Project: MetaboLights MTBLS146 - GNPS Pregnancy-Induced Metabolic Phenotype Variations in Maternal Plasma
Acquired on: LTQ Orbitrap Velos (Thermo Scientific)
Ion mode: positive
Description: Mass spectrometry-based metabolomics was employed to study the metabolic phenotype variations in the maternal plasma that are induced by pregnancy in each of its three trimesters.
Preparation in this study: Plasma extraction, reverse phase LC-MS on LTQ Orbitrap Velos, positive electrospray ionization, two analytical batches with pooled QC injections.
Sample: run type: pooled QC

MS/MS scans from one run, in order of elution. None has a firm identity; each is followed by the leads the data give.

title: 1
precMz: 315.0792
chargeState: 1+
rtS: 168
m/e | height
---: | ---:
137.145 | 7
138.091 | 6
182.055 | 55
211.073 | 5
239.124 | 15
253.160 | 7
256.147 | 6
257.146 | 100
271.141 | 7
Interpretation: Ion formula probably C10H16N2NaO8+. This scan alone may not settle the call. Much of the strong signal is not assigned to this ion.

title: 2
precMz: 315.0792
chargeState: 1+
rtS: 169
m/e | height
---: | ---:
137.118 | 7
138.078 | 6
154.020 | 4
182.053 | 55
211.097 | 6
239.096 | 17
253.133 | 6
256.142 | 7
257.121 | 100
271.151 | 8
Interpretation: Ion formula probably C10H16N2NaO8+. This scan alone may not settle the call. Much of the strong signal is not assigned to this ion.

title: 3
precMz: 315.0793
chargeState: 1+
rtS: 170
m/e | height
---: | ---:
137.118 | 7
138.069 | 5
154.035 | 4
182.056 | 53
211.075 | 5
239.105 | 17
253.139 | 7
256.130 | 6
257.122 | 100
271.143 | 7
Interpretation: Ion formula probably C10H16N2NaO8+. This scan alone may not settle the call. Much of the strong signal is not assigned to this ion.

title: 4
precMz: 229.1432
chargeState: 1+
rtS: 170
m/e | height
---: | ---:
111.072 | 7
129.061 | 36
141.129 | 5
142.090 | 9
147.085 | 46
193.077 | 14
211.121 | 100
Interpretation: Ion formula probably C12H21O4+. This scan alone may not settle the call. Much of the strong signal is not assigned to this ion.

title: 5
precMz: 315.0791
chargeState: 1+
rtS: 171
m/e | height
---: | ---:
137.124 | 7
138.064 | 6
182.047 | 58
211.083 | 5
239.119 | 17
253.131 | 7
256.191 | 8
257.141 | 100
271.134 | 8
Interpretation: Composition C10H16N2NaO8+; not identified further. This scan alone may not settle the call. Much of the strong signal is not assigned to this ion.

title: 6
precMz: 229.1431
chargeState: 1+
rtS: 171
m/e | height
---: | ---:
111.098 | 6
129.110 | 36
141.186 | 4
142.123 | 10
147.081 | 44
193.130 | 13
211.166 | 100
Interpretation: Ion formula probably C12H21O4+. This scan alone may not settle the call. Much of the strong signal is not assigned to this ion.

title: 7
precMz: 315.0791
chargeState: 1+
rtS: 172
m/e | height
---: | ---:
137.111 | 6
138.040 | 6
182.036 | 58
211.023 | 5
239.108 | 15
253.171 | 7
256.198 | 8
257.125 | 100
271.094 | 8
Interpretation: Ion formula probably C10H16N2NaO8+. This scan alone may not settle the call. Much of the strong signal is not assigned to this ion.

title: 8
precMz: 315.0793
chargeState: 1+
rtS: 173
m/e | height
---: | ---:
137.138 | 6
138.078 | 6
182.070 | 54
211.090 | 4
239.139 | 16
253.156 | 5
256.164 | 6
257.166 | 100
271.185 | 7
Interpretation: Ion formula probably C10H16N2NaO8+. This scan alone may not settle the call. Much of the strong signal is not assigned to this ion.

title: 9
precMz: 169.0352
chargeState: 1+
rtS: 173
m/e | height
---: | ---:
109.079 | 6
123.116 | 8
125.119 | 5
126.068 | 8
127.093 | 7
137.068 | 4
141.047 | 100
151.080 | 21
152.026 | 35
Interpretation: Ion formula probably C5H5N4O3+. This scan alone may not settle the call. Much of the strong signal is not assigned to this ion.

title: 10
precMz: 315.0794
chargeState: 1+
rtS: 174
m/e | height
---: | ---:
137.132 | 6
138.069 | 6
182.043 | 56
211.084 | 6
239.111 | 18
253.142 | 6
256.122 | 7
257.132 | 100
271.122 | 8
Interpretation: Ion formula probably C10H16N2NaO8+. Much of the strong signal is not assigned to this ion.

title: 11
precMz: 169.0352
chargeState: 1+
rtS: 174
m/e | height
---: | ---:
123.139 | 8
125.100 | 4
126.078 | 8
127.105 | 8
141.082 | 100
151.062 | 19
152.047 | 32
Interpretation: Ion formula probably C5H5N4O3+. This scan alone may not settle the call. Much of the strong signal is not assigned to this ion.

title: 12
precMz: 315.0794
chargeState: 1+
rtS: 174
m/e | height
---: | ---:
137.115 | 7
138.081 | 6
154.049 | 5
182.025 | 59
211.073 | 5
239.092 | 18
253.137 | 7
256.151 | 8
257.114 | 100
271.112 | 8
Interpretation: Ion formula probably C10H16N2NaO8+. This scan alone may not settle the call. Much of the strong signal is not assigned to this ion.

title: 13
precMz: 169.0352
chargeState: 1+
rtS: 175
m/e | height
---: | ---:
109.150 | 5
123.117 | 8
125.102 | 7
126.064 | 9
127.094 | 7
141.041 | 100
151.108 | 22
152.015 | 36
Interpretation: Likely Uric acid, O=c1[nH]c(=O)c2[nH]c(O)nc2[nH]1 (C5H4N4O3, [M+H]+). This scan alone may not settle the call.
Peak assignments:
  m/z 141.041 C4H5N4O2+
Chance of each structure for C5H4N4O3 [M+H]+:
  Uric acid, O=c1[nH]c(=O)c2[nH]c(O)nc2[nH]1 0.75
  none of these 0.25

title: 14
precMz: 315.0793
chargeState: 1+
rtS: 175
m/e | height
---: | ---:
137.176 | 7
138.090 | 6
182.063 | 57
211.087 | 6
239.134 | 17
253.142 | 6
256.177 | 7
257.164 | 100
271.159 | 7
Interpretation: Ion formula probably C10H16N2NaO8+. This scan alone may not settle the call. Much of the strong signal is not assigned to this ion.

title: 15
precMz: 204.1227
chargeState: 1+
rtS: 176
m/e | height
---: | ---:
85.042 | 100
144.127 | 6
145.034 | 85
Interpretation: Ion formula probably C9H18NO4+. This scan alone may not settle the call. Much of the strong signal is not assigned to this ion.
